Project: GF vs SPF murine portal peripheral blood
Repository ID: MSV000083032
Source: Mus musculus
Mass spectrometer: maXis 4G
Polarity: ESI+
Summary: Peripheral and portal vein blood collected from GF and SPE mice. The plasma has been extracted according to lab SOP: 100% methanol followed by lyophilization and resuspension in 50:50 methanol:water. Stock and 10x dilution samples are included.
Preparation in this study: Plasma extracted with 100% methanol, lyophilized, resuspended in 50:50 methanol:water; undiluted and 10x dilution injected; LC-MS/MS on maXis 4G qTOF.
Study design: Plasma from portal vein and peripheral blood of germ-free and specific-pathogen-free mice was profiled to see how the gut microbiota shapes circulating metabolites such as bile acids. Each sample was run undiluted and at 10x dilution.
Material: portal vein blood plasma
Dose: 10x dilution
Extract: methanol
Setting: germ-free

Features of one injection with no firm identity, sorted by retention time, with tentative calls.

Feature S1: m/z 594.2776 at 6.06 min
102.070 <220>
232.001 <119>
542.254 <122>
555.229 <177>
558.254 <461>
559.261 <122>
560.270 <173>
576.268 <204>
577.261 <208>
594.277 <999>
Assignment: Neutral losses: H2O to 576.268.

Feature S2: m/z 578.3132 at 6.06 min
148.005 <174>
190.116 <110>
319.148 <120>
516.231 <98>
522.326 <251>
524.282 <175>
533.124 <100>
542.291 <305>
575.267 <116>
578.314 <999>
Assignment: Tentative composition C29H49NNaO7S+. This scan alone may not settle the call.

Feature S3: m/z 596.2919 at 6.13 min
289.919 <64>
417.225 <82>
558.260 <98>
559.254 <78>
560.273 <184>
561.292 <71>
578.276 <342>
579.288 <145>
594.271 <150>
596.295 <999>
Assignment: Neutral losses: 2 H2O to 560.273.

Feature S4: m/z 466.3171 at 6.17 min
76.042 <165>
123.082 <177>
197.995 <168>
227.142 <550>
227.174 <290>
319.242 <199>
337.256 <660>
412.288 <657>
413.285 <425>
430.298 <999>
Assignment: Ion formula C26H44NO6+; adduct and structure open.

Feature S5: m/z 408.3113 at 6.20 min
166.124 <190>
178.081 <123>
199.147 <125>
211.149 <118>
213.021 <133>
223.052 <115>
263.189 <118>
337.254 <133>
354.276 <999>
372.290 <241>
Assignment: C24H42NO4+; most likely C24H41NO4 as [M+H]+. No structure assigned. (p = 0.79).
Assigned peaks: m/z 166.124 C10H16NO+; m/z 211.149 C16H19+ (C8H23NO4 lost); m/z 263.189 C16H25NO2+•; m/z 337.254 C24H33O+ (H9NO3 lost); m/z 372.290 C24H38NO2+ (2 H2O lost)
Possible structures for C24H41NO4 [M+H]+ (probability): CC(CCC(N)=O)C1CCC2C3C(O)CC4CC(O)CCC4(C)C3CC(O)C12C: 38%; CC(CCC(=O)O)C1CCC2C3C(O)CC4CC(N)CCC4(C)C3CC(O)C12C: 4%; not listed: 58%

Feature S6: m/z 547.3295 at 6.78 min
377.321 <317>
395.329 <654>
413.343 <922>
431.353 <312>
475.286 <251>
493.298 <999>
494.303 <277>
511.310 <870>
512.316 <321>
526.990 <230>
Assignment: C28H51O8S+; most likely C28H50O8S as [M+H]+. No structure assigned.

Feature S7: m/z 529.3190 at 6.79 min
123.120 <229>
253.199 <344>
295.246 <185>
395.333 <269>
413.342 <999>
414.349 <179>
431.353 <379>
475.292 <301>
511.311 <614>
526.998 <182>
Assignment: Neutral losses: H2O to 511.311, 3 H2O to 475.292.

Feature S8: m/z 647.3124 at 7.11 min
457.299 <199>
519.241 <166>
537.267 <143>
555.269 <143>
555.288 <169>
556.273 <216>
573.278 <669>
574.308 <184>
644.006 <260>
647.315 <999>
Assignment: Unknown.

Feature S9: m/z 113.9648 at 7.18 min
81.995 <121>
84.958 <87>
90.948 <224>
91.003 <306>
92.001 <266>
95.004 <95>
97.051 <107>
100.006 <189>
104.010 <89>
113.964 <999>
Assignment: Unassigned.

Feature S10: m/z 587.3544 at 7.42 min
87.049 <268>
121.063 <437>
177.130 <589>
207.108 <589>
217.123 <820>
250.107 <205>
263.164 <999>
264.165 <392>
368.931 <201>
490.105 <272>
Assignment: Ion formula C34H51O8+; adduct and structure open. This scan alone may not settle the call. Much of the strong signal is not assigned to this ion.

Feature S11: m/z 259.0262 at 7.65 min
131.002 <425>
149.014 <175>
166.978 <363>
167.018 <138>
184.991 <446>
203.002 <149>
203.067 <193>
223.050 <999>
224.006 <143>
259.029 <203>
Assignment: Likely iron adduct ion: FeC9H15O5+. This scan alone may not settle the call. (p = 0.78)

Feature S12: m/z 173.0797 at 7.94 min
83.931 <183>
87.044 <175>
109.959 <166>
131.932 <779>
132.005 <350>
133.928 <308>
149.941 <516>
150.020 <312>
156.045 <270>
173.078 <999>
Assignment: Unassigned.

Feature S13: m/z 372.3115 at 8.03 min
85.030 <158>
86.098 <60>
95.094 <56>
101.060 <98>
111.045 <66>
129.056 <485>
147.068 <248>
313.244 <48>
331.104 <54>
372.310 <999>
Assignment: Tentative composition C21H42NO4+. (p = 0.79).
Assigned peaks: m/z 101.060 C5H9O2+; m/z 111.045 C6H7O2+; m/z 129.056 C6H9O3+; m/z 372.310 C21H42NO4+ (precursor)

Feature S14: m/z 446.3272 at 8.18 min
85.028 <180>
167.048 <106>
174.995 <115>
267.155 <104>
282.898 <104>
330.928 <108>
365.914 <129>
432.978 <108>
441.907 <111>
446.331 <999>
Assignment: Tentative composition C27H44NO4+.

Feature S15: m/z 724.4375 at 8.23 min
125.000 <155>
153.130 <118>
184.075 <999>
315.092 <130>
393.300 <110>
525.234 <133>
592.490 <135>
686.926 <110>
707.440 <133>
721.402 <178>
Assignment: Formula candidates: C35H67NO12P+ 0.12.

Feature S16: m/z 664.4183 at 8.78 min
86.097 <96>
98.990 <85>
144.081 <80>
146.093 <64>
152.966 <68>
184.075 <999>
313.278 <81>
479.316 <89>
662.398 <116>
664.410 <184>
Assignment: Unknown.

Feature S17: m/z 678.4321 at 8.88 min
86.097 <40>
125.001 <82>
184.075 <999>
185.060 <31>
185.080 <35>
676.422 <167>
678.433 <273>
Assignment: Tentatively the lipid PC 26:2;O2 (C34H64NO10P, [M+H]+). (p = 0.64).
Assigned peaks: m/z 125.001 C2H6O4P+; m/z 184.075 C5H15NO4P+; m/z 678.433 C34H65NO10P+ (precursor)

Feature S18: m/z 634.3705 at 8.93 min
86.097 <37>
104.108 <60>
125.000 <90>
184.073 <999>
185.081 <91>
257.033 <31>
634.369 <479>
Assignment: Tentative composition C31H57NO10P+. (p = 0.58).
Assigned peaks: m/z 104.108 C5H14NO+; m/z 125.000 C2H6O4P+; m/z 184.073 C5H15NO4P+; m/z 185.081 C9H13O4+; m/z 634.369 C31H57NO10P+ (precursor)

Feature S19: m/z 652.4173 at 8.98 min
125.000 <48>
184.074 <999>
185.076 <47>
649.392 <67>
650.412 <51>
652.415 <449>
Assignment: Tentative composition C32H63NO10P+. This scan alone may not settle the call. (p = 0.70).
Assigned peaks: m/z 125.000 C2H6O4P+; m/z 184.074 C5H15NO4P+

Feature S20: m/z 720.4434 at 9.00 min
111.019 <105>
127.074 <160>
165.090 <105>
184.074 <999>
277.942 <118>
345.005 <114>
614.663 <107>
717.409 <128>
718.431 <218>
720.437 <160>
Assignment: Tentative composition C36H67NO11P+.

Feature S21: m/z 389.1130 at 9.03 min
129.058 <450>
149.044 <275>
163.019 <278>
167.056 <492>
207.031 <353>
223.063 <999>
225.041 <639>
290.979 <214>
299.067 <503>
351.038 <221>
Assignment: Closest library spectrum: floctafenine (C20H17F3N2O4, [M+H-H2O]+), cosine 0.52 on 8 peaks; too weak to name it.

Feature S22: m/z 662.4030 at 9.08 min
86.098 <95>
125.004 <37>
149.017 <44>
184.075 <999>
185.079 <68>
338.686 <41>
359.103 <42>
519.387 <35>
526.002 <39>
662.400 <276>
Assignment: Tentative composition C33H61NO10P+.
Assigned peaks: m/z 86.098 C5H12N+; m/z 184.075 C5H15NO4P+; m/z 662.400 C33H61NO10P+ (precursor)

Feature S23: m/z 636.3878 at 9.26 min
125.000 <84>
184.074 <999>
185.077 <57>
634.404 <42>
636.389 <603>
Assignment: Tentative composition C31H59NO10P+.
Assigned peaks: m/z 125.000 C2H6O4P+; m/z 184.074 C5H15NO4P+; m/z 636.389 C31H59NO10P+ (precursor)

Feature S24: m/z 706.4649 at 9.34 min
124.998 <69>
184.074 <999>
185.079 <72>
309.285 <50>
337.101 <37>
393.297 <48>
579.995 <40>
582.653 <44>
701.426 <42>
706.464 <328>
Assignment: Likely the lipid PC 28:2;O2 (C36H68NO10P, [M+H]+). (p = 0.75).
Assigned peaks: m/z 184.074 C5H15NO4P+; m/z 706.464 C36H69NO10P+ (precursor)

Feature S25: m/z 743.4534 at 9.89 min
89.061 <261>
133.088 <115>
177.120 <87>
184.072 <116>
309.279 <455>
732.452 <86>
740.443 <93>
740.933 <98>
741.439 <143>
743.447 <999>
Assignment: No annotation.

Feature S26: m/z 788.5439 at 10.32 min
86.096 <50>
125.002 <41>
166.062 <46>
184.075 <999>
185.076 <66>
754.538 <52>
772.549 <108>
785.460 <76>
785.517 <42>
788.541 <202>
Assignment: Tentative composition C42H79NO10P+. The call may need more than this one scan. (p = 0.62).
Assigned peaks: m/z 184.075 C5H15NO4P+; m/z 788.541 C42H79NO10P+ (precursor)

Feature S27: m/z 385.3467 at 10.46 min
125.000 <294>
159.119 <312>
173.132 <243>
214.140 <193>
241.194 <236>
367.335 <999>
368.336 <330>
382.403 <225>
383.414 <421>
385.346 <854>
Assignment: Ion formula C27H45O+; adduct and structure open. Much of the strong signal is not assigned to this ion.

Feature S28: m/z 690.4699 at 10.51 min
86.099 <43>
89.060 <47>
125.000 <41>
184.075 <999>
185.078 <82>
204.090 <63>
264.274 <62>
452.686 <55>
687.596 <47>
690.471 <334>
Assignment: Tentative composition C36H69NO9P+. (p = 0.75).
Assigned peaks: m/z 125.000 C2H6O4P+; m/z 184.075 C5H15NO4P+; m/z 690.471 C36H69NO9P+ (precursor)

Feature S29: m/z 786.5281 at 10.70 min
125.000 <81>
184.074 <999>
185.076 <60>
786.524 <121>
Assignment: Tentative composition C42H77NO10P+. (p = 0.79).
Assigned peaks: m/z 125.000 C2H6O4P+; m/z 184.074 C5H15NO4P+; m/z 786.524 C42H77NO10P+ (precursor)

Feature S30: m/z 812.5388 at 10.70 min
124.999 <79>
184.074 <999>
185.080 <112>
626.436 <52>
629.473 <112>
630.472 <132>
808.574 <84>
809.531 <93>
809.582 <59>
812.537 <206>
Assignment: Tentative composition C42H80NNaO10P+. This ion alone may not settle the call. (p = 0.89)

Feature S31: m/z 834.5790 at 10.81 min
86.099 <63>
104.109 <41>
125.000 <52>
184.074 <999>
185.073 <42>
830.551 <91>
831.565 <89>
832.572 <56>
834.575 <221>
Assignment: Likely the lipid PC 36:2;O3 (C44H84NO11P, [M+H]+). (p = 0.72).
Assigned peaks: m/z 104.109 C5H14NO+; m/z 125.000 C2H6O4P+; m/z 184.074 C5H15NO4P+

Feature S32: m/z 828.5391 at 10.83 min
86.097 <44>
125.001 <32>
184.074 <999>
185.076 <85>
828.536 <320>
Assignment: Tentative composition C44H79NO11P+. (p = 0.82).
Assigned peaks: m/z 86.097 C5H12N+; m/z 184.074 C5H15NO4P+; m/z 828.536 C44H79NO11P+ (precursor)

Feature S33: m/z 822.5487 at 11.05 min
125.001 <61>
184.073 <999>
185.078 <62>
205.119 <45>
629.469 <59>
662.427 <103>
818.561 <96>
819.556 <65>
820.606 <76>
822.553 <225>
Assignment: Tentative composition C42H81NO12P+. (p = 0.59).
Assigned peaks: m/z 125.001 C2H6O4P+; m/z 184.073 C5H15NO4P+; m/z 662.427 C30H65NO12P+ (C12H16 lost); m/z 822.553 C42H81NO12P+ (precursor)

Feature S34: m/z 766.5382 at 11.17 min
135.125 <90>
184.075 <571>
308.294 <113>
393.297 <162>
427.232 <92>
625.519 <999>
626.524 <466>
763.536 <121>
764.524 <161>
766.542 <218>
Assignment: Ion formula C43H77NO8P+; adduct and structure open.
